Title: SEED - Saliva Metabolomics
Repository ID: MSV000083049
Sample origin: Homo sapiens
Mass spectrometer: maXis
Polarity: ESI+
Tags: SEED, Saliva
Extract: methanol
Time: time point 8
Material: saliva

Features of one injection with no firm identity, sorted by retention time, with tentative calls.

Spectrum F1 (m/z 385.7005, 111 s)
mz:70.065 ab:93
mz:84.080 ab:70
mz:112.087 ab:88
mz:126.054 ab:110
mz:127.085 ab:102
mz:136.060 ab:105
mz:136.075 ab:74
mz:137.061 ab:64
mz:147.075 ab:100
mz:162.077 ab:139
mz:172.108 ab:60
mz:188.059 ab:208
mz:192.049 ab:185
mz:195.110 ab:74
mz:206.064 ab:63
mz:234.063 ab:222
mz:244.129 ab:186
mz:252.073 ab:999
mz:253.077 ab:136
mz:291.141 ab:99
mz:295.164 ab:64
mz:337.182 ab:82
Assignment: Fragments with one fitting formula: 147.075 C5H11N2O3+, 84.080 C5H10N+, 70.065 C4H8N+.

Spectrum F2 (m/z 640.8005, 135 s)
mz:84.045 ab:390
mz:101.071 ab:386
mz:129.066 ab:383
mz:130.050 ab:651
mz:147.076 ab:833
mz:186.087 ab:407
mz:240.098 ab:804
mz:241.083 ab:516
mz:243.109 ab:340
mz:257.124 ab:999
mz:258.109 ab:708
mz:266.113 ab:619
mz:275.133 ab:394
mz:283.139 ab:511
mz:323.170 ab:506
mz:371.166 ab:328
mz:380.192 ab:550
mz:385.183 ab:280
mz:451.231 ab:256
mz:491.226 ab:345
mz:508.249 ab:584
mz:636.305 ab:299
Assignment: Fragments with one fitting formula: 101.071 C4H9N2O+.

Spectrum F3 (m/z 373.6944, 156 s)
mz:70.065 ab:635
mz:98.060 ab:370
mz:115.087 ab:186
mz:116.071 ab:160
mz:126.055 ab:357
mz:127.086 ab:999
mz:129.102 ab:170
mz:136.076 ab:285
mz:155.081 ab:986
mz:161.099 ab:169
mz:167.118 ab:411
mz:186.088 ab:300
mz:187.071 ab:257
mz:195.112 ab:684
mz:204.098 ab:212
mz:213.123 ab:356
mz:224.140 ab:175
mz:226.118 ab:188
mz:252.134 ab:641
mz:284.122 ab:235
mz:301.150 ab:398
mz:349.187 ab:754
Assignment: Fragments with one fitting formula: 116.071 C5H10NO2+, 115.087 C5H11N2O+, 70.065 C4H8N+. Often a marker: 70.065 (proline immonium); isomers are possible.

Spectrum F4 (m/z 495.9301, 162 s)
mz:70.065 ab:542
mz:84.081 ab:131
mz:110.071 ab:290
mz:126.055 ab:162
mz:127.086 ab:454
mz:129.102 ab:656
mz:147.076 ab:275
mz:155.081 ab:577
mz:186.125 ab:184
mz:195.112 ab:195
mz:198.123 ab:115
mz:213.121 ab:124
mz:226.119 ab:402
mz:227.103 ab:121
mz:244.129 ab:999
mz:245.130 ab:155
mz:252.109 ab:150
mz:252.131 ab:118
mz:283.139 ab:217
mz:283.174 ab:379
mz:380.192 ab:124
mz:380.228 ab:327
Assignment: Fragments with one fitting formula: 147.076 C5H11N2O3+, 84.081 C5H10N+, 70.065 C4H8N+. Often a marker: 70.065 (proline immonium); isomers are possible.

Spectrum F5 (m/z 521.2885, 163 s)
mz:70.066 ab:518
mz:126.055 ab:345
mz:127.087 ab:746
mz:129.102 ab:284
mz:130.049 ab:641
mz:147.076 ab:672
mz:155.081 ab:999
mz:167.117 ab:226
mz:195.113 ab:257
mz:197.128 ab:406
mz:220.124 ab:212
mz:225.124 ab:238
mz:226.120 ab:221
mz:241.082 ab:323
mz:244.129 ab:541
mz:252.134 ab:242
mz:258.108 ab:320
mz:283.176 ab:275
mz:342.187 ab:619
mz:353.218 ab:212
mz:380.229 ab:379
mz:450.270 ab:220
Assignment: Fragments with one fitting formula: 70.066 C4H8N+. Often a marker: 70.066 (proline immonium); isomers are possible.

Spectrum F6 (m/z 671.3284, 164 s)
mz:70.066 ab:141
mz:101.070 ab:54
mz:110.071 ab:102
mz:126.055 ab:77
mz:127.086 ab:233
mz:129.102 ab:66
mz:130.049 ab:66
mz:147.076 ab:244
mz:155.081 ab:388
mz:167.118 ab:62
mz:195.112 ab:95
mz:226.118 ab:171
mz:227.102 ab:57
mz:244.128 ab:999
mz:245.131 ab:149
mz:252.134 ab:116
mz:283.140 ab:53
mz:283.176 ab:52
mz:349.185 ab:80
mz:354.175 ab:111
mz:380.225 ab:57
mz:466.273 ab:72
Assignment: Fragments with one fitting formula: 101.070 C4H9N2O+, 70.066 C4H8N+.

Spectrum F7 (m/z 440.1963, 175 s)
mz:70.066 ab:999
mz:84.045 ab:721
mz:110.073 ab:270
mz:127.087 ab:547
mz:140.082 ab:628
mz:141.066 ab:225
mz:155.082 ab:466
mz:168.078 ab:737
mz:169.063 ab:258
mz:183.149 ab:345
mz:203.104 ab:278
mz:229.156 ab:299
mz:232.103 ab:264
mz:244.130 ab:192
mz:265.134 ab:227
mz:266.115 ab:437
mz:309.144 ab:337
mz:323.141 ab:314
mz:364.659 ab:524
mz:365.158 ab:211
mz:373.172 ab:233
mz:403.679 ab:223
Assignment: Ranked ion formulas (unconfirmed): C22H31KN3O4+ (score 0.63, explains 90%). Top candidate: [M+K]+ of C22H31N3O4. Under C22H31KN3O4+: main product ions: 309.144 C15H26KO4+, 229.156 C11H21N2O3+, 203.104 C8H15N2O4+, 183.149 C10H19N2O+, 155.082 C7H11N2O2+, 140.082 C6H10N3O+, 127.087 C6H11N2O+, 84.045 C4H6NO+, 70.066 C4H8N+.

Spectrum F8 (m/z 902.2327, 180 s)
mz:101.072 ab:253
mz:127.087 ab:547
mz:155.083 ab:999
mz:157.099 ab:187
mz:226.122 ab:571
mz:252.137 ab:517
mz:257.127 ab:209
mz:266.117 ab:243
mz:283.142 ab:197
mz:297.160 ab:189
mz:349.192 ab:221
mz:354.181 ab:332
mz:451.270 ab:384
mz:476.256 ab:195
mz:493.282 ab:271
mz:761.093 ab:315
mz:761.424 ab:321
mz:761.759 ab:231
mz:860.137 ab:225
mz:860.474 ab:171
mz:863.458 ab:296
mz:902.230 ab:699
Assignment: Fragments with one fitting formula: 101.072 C4H9N2O+.
